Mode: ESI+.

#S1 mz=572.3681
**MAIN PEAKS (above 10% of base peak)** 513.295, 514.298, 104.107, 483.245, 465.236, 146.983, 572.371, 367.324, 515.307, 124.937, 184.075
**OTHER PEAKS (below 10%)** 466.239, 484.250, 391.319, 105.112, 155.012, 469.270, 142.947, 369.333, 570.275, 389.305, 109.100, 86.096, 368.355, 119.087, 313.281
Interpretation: Neutral losses: C3H9N to 513.295. Probably LPC 20:1, C28H56NO7P, as [M+Na]+. Another ion of the same compound would help confirm this. It comes off at 433 s.

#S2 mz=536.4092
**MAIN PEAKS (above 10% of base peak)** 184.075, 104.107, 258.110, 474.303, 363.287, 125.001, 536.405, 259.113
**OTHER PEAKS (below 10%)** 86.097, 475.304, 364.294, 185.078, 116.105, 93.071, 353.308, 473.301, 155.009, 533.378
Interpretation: Ion C28H59NO6P+, likely [M+H]+ of C28H58NO6P; structure open. It comes off at 440 s.
Candidates for C28H58NO6P [M+H]+, with the chance of each: CC(=CCOCC(O)COP(=O)([O-])OCC[N+](C)(C)C)CCCC(C)CCCC(C)CCCC(C)C (in silico), p=17% | something else, p=83%

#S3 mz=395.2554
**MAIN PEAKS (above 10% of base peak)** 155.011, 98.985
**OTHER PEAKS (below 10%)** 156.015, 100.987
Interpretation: Fragment formulas: 155.011 C3H8O5P+, 98.985 H4O4P+. Ion formula probably C19H40O6P+. It comes off at 461 s.

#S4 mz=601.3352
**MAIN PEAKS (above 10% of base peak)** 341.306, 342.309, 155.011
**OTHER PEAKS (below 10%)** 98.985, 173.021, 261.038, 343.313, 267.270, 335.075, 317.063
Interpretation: Peaks explained: 341.306 C21H41O3+, 155.011 C3H8O5P+. Probably LPI 18:0, C27H53O12P, as [M+H]+. It comes off at 462 s.

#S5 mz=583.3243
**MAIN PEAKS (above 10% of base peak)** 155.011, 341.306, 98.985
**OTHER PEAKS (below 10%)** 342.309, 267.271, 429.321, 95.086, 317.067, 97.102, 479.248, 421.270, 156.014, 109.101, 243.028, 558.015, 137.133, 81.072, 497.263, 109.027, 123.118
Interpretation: Probably LPI 18:0, C27H53O12P, as [M+H-H2O]+. It comes off at 462 s.

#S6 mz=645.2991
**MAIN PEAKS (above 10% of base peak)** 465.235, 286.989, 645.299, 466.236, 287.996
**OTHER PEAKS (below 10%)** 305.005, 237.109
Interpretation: Neutral losses: C6H12O6 to 465.235. Formula candidates: C28H45N4O13+, score 0.14. It comes off at 466 s.

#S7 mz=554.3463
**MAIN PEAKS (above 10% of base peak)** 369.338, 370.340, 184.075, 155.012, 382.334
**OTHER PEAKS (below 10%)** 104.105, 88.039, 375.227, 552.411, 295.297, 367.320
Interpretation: Fragments: 382.334 C23H44NO3+, 369.338 C23H45O3+, 155.012 C3H8O5P+, 88.039 C3H6NO2+. Probably LPS 20:0, C26H52NO9P, as [M+H]+. It comes off at 490 s.

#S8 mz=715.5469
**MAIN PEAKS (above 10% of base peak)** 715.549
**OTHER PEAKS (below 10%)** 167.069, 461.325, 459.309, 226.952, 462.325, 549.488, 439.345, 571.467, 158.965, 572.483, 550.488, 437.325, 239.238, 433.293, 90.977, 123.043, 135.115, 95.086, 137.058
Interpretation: Ion formula probably C42H76NaO7+. It comes off at 729 s.

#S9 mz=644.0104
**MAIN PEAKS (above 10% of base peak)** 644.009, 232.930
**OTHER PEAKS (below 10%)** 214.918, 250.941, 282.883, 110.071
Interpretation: Reads as inorganic or metal-containing ion. It comes off at 762 s.

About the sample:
Species: Kyphosus
Instrument: maXis
Gut section: pyloric caeca
Material: gut digesta
Extract: 50% MeOH/H2O
Method: polar C18, ESI positive, DDA, maXis HD
Data set: Fishgut Samples from Kona June 2019
Keywords: fish, gut, GI tract, pyloric caecum, stomach
